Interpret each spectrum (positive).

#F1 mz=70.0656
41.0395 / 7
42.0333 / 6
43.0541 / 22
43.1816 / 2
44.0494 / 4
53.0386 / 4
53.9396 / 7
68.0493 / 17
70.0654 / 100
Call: C4H8N+; most likely C4H7N as [M+H]+. No structure assigned. Estimated probability 0.86.
Ranked candidates for C4H7N [M+H]+: 1-Pyrroline, C1=NCCC1: 37%; something else: 63%
Fragment ions: m/z 42.0333 C2H4N+ loss of C2H4; m/z 43.0541 C3H7+ loss of HCN; m/z 44.0494 C2H6N+ loss of C2H2; m/z 53.0386 C4H5+ loss of NH3; m/z 70.0654 precursor

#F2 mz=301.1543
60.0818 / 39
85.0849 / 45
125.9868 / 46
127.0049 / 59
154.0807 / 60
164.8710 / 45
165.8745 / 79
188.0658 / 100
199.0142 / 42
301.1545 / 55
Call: No confident match or formula.

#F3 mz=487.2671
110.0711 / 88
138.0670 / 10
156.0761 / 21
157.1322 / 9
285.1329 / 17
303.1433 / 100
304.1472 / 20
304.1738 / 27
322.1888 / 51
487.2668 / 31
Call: C24H35N6O5+; most likely C24H34N6O5 as [M+H]+. No structure assigned. Likely class: Polypeptides. Estimated probability 0.97.
Ranked candidates for C24H34N6O5 [M+H]+: CC(C)CC(NC(=O)C(C)N)C(=O)NC(Cc1cnc[nH]1)C(=O)NC(Cc1ccccc1)C(=O)O (in silico): 15%; CCC(C)C(NC(=O)C(C)N)C(=O)NC(Cc1cnc[nH]1)C(=O)NC(Cc1ccccc1)C(=O)O (in silico): 6%; something else: 79%
Fragment ions: m/z 110.0711 C5H8N3+; m/z 156.0761 C6H10N3O2+; m/z 285.1329 C12H19N3O5+•; m/z 487.2668 precursor

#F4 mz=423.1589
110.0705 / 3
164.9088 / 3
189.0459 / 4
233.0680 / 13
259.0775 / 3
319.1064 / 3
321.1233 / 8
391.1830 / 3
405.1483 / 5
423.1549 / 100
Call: Mass differences fit H2O to 405.1483. Small ions: 110.0705 C5H8N3+. Often a marker: 110.0705 (histidine immonium); isomers are possible.

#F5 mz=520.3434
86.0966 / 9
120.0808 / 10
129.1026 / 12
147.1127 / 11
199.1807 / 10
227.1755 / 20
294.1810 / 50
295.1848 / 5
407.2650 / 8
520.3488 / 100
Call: Small ions: 147.1127 C6H15N2O2+, 129.1026 C6H13N2O+, 120.0808 C8H10N+, 86.0966 C5H12N+. Often a marker: 120.0808 (phenylalanine immonium), 86.0966 (leucine or isoleucine immonium); isomers are possible.

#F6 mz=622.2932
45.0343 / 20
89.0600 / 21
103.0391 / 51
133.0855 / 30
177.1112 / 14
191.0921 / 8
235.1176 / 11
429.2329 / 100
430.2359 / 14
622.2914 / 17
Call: C24H48NO17+; most likely C24H44O17 as [M+NH4]+. No structure assigned. Estimated probability 0.79.
Ranked candidates for C24H44O17 [M+NH4]+: O=C(COCCOCCOCCOCCOCCOCCOCCOCCO)OC1OC(C(=O)O)C(O)C(O)C1O (in silico): 17%; something else: 83%
Fragment ions: m/z 45.0343 C2H5O+; m/z 89.0600 C4H9O2+; m/z 103.0391 C4H7O3+; m/z 133.0855 C6H13O3+; m/z 177.1112 C8H17O4+; m/z 191.0921 C8H15O5+; m/z 235.1176 C10H19O6+; m/z 429.2329 C18H37O11+ loss of C6H11NO6; m/z 622.2914 precursor

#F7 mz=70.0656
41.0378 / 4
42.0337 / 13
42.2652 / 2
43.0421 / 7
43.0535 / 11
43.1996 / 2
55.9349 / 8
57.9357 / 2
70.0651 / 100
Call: Best ion formula, uncertain: C4H8N+. Estimated probability 0.62.
Fragment ions: m/z 41.0378 C3H5+ loss of CH3N; m/z 42.0337 C2H4N+ loss of C2H4; m/z 43.0535 C3H7+ loss of HCN; m/z 70.0651 precursor

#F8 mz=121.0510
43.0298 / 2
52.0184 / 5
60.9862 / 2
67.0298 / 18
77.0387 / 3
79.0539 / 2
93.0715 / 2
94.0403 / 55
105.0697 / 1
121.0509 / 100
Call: Tentatively Purine, c1ncc2nc[nH]c2n1 (C5H4N4, [M+H]+). The call may need more than this one scan. Estimated probability 0.59.
Ranked candidates for C5H4N4 [M+H]+: Purine, c1ncc2nc[nH]c2n1: 59%; something else: 41%
Fragment ions: m/z 52.0184 C3H2N+ loss of C2H3N3; m/z 67.0298 C3H3N2+ loss of C2H2N2; m/z 94.0403 C4H4N3+ loss of HCN; m/z 121.0509 precursor

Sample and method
Source: Homo sapiens
Instrument: 6545 Q-TOF LC/MS
Dose: 40 uL injection
Project: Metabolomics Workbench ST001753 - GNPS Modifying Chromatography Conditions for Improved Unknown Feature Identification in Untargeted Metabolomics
Keywords: GNPS
